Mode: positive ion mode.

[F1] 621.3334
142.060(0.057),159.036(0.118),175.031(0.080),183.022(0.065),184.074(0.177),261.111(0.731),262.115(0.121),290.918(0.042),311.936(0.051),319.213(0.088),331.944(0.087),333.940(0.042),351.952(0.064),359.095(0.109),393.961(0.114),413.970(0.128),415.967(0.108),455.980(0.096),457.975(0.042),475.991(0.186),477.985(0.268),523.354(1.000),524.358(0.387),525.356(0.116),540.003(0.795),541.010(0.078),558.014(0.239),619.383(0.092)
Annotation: Precursor loses H3PO4 to 523.354. By mass alone: 142.060 C5H8N3O2+. Retention 5.4 min.

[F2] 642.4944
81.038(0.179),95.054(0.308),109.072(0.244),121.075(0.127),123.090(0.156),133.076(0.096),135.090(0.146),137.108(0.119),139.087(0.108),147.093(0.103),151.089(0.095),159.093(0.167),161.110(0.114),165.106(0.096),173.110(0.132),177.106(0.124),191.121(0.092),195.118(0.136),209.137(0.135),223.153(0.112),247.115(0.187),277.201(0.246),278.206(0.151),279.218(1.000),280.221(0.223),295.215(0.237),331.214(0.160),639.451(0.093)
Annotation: By mass alone: 139.087 C7H11N2O+, 137.108 C8H13N2+, 133.076 C8H9N2+, 121.075 C7H9N2+. Retention 5.9 min.

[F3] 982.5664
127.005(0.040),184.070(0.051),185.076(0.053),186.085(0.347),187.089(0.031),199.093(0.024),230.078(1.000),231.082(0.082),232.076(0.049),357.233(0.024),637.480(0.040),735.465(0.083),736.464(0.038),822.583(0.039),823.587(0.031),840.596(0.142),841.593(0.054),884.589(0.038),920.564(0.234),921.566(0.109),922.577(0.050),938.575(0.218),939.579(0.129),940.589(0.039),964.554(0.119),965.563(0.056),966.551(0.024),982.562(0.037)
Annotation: Precursor loses H2O to 964.554, CO2 to 938.575. Retention 6.2 min.

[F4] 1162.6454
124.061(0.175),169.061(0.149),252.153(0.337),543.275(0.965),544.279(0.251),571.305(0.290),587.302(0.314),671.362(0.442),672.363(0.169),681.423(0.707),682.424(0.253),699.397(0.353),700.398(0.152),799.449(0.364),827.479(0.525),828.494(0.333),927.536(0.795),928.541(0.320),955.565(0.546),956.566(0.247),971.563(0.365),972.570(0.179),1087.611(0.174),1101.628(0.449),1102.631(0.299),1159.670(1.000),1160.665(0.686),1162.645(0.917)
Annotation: Precursor loses C2H5NO2 to 1087.611. By mass alone: 169.061 C7H9N2O3+. Retention 6.2 min.

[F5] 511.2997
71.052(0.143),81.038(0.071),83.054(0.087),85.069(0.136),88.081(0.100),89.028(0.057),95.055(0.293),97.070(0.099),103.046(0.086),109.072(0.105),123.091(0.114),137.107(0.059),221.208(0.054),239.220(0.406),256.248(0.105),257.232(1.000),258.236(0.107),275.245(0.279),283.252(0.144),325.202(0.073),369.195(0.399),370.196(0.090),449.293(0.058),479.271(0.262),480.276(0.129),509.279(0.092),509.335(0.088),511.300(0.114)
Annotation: Precursor loses CH4O to 479.271. By mass alone: 137.107 C8H13N2+. Retention 6.2 min.

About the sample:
Organism or sample type: Clitocybe Gray Group
Mass spectrometer: impact HD
Study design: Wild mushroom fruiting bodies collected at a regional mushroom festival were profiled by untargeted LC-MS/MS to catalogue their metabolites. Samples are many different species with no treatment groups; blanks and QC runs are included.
Setting: wild collected, mushroom festival, rural
Extract: methanol
Material: mushroom fruiting body tissue
Project: Mount Pisgah Mushrooms 2019 Samples
Repository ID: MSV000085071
